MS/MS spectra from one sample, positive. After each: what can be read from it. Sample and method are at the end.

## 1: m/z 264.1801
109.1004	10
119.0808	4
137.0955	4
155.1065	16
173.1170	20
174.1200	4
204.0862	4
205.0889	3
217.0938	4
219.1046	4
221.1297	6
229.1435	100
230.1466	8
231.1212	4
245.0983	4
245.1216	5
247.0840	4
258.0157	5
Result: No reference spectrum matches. Ranked ion formulas (unconfirmed): C12H26NO5+ (44% of fragment height). Losses from the precursor: H2O + NH3 to 229.1435, C3H9NO2 to 173.1170. It comes off at 164 s.

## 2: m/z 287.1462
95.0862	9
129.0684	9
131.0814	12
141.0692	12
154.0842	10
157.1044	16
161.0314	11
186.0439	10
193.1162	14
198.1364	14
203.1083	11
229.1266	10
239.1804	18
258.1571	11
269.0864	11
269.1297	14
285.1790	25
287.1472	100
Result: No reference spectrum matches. Formula: undetermined. By mass alone: 141.0692 C11H9+, 95.0862 C7H11+. It comes off at 164 s.

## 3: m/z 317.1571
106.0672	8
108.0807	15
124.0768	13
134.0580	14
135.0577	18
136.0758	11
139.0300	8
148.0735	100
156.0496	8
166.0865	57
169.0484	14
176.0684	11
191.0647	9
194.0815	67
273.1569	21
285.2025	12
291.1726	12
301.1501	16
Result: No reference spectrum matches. Formula: undetermined. By mass alone: 108.0807 C7H10N+. It comes off at 165 s.

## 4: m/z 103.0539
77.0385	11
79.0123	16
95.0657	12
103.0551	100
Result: Ion formula probably C8H7+. It comes off at 32 s.
